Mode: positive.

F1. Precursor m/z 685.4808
+++, above 33% of base peak: 251.091 [C13H15O5+], 269.102 [C13H17O6+], 308.149 [C16H22NO5+], 325.163 [C17H25O6+]. ++, 8-33%: 270.104, 309.152, 326.166, 364.207, 367.173 [C19H27O7+], 382.225, 437.286 [C25H41O6+], 494.345 [C28H48NO6+ loss of C12H17NO], 497.310. +, below 8%: 102.091 [C5H12NO+], 205.088, 223.096, 233.082 [C13H13O4+], 252.097, 307.150, 311.112 [C15H19O7+], 365.213, 381.223 [C21H33O6+], 385.184, 495.346, 498.315, 609.437.
Identity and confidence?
Ion formula probably C40H65N2O7+. Another ion of the same compound would help confirm this. Estimated probability 0.83. It comes off at 14.7 min.

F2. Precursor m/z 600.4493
+++, above 33% of base peak: 225.076 [C11H13O5+], 281.138 [C15H21O5+]. ++, 8-33%: 226.079, 411.272 [C23H39O6+ loss of C10H23NO2]. +, below 8%: 151.074, 179.071 [C10H11O3+], 197.081 [C10H13O4+], 207.066, 282.140, 299.147, 337.201, 412.275.
Annotation?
Ion formula probably C33H62NO8+. Estimated probability 0.66. It comes off at 14.7 min.

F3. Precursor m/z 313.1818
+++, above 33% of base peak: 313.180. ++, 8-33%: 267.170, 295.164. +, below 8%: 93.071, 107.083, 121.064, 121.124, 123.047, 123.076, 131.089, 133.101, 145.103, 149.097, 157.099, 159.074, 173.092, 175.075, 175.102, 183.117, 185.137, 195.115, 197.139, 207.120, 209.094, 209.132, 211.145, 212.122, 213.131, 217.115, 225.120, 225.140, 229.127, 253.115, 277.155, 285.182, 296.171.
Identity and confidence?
The ion is C20H25O3+. This scan alone may not settle the call. It comes off at 14.8 min.

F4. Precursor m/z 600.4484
+++, above 33% of base peak: 225.076 [C11H13O5+]. ++, 8-33%: 197.082 [C10H13O4+], 226.079, 281.137 [C15H21O5+], 411.273 [C23H39O6+ loss of C10H23NO2]. +, below 8%: 179.070 [C10H11O3+], 207.065, 337.200, 412.274, 467.335 [C27H47O6+ loss of C6H15NO2].
What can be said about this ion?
Ion formula probably C33H62NO8+. Estimated probability 0.66. It comes off at 14.8 min.

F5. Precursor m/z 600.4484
+++, above 33% of base peak: 225.076 [C11H13O5+]. ++, 8-33%: 226.079, 281.138 [C15H21O5+], 411.272 [C23H39O6+ loss of C10H23NO2], 467.334 [C27H47O6+ loss of C6H15NO2]. +, below 8%: 151.076, 179.070 [C10H11O3+], 197.081 [C10H13O4+], 207.065, 337.200, 412.277.
What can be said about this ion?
Ion formula probably C33H62NO8+. Estimated probability 0.66. It comes off at 14.8 min.

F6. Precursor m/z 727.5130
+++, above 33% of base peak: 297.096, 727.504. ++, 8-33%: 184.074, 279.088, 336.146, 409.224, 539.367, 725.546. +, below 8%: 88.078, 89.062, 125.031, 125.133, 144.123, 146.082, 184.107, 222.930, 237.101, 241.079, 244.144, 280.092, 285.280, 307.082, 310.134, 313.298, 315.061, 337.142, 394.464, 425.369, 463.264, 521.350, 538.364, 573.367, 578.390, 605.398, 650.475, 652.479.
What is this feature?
Precursor loses C2H5NO2 to 652.479. Small ions: 125.133 C9H17+. It comes off at 14.9 min.

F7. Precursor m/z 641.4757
+++, above 33% of base peak: 313.179 [C20H25O3+]. ++, 8-33%: 124.045, 291.122 [C16H19O5+], 295.167 [C20H23O2+], 314.183. +, below 8%: 89.070, 102.090, 105.078, 121.029 [C7H5O2+], 132.053, 137.134 [C10H17+], 139.109, 149.093, 163.110 [C11H15O+], 176.118, 191.985, 196.092, 209.101 [C8H17O6+], 235.058 [C12H11O5+], 235.202 [C16H27O+], 239.215, 251.142 [C18H19O+], 253.120 [C17H17O2+], 267.170, 277.150, 285.182 [C19H25O2+], 289.100, 295.318, 296.173, 313.223, 325.212 [C22H29O2+], 355.183, 381.203, 381.239 [C25H33O3+], 408.320, 493.340.
Which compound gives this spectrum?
Ion formula probably C40H65O6+. This scan alone may not settle the call. Estimated probability 0.75. It comes off at 15.0 min.

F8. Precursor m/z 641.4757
+++, above 33% of base peak: 313.182 [C20H25O3+]. ++, 8-33%: 95.086 [C7H11+], 97.101 [C7H13+], 113.098 [C7H13O+], 115.108, 123.046, 163.070, 174.110, 175.195, 183.118 [C14H15+], 191.171, 218.130, 225.152, 227.108 [C15H15O2+], 235.204 [C16H27O+], 245.033, 253.069 [C12H13O6+], 277.163 [C13H25O6+], 285.184 [C19H25O2+], 295.169 [C20H23O2+], 314.179, 325.200 [C18H29O5+], 340.183, 495.334. +, below 8%: 102.092, 143.084 [C11H11+], 149.149, 167.069 [C9H11O3+], 175.148 [C13H19+], 177.103, 181.056, 183.062, 184.070, 279.132, 623.370, 626.475.
Identity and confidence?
Ion formula probably C40H65O6+. Estimated probability 0.65. It comes off at 15.0 min.

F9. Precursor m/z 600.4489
+++, above 33% of base peak: 225.076 [C11H13O5+]. ++, 8-33%: 207.065 [C11H11O4+], 226.079, 264.123 [C14H18NO4+], 265.127 [C11H21O7+], 281.138 [C15H21O5+], 282.136 [C14H20NO5+], 299.149 [C15H23O6+], 337.200, 411.273 [C23H39O6+ loss of C10H23NO2], 523.396 [C31H55O6+ loss of C2H7NO2]. +, below 8%: 161.060, 179.070 [C10H11O3+], 243.086 [C11H15O6+], 283.138, 338.200, 339.198 [C15H31O8+], 355.210 [C19H31O6+], 412.276, 467.334 [C27H47O6+ loss of C6H15NO2].
What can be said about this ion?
Ion formula probably C33H62NO8+. Estimated probability 0.66. It comes off at 15.1 min.

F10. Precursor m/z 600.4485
+++, above 33% of base peak: 225.076 [C11H13O5+]. ++, 8-33%: 207.065 [C11H11O4+], 226.080, 243.087 [C11H15O6+], 264.122 [C14H18NO4+], 265.126 [C11H21O7+], 281.139 [C15H21O5+], 282.139, 299.149 [C15H23O6+], 337.200, 411.273 [C23H39O6+ loss of C10H23NO2], 523.396 [C31H55O6+ loss of C2H7NO2]. +, below 8%: 179.071 [C10H11O3+], 283.140, 338.201, 339.199 [C15H31O8+], 355.210 [C19H31O6+], 412.275, 467.336 [C27H47O6+ loss of C6H15NO2], 524.401.
Annotation?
Ion formula probably C33H62NO8+. Estimated probability 0.61. It comes off at 15.1 min.

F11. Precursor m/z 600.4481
+++, above 33% of base peak: 225.076 [C11H13O5+]. ++, 8-33%: 207.066 [C11H11O4+], 226.079, 243.086 [C11H15O6+], 264.122 [C14H18NO4+], 265.126 [C11H21O7+], 281.138 [C15H21O5+], 282.135 [C14H20NO5+], 299.148 [C15H23O6+], 337.201, 338.200, 411.273 [C23H39O6+ loss of C10H23NO2], 523.396 [C31H55O6+ loss of C2H7NO2]. +, below 8%: 151.075, 161.060, 179.070 [C10H11O3+], 253.072 [C12H13O6+], 266.127, 283.137, 339.197 [C15H31O8+], 355.209 [C19H31O6+], 412.278, 467.335 [C27H47O6+ loss of C6H15NO2], 524.402.
Identity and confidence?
Ion formula probably C33H62NO8+. Estimated probability 0.61. It comes off at 15.1 min.

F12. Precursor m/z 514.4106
+++, above 33% of base peak: 181.050 [C9H9O4+], 255.123 [C13H19O5+]. ++, 8-33%: 199.061 [C9H11O5+], 256.126, 367.248, 497.383 [C29H53O6+ loss of NH3]. +, below 8%: 109.064 [C7H9O+], 182.053, 311.185, 368.249, 498.384.
Annotation?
C29H56NO6+; most likely C29H52O6 as [M+NH4]+. No structure assigned. Estimated probability 0.73. It comes off at 15.1 min.

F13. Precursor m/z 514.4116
+++, above 33% of base peak: 181.050 [C9H9O4+], 255.123 [C13H19O5+]. ++, 8-33%: 199.061 [C9H11O5+], 256.126, 367.247, 497.381 [C29H53O6+ loss of NH3]. +, below 8%: 109.065 [C7H9O+], 182.053, 200.063, 368.249, 498.385.
Identity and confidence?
C29H56NO6+; most likely C29H52O6 as [M+NH4]+. No structure assigned. Estimated probability 0.73. It comes off at 15.1 min.

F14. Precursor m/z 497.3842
+++, above 33% of base peak: 181.050 [C9H9O4+], 199.060 [C9H11O5+], 255.123 [C13H19O5+]. ++, 8-33%: 182.054, 256.126. +, below 8%: 109.064 [C7H9O+], 153.054, 367.242, 497.385 [precursor].
Best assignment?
C29H53O6+; most likely C29H52O6 as [M+H]+. No structure assigned. Estimated probability 0.82. It comes off at 15.2 min.

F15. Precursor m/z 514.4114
+++, above 33% of base peak: 181.050 [C9H9O4+], 255.123 [C13H19O5+]. ++, 8-33%: 199.061 [C9H11O5+], 256.126, 367.246, 497.381 [C29H53O6+ loss of NH3]. +, below 8%: 109.064 [C7H9O+], 182.053, 200.064, 368.249.
Best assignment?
C29H56NO6+; most likely C29H52O6 as [M+NH4]+. No structure assigned. Estimated probability 0.73. It comes off at 15.2 min.

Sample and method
Species: Euphorbia weberbaueri
MS platform: Maxis II q-TOF
Preparation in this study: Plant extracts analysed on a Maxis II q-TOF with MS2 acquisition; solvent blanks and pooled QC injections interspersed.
Project: Various plant parts
Keywords: Euphorbia, LC-MS
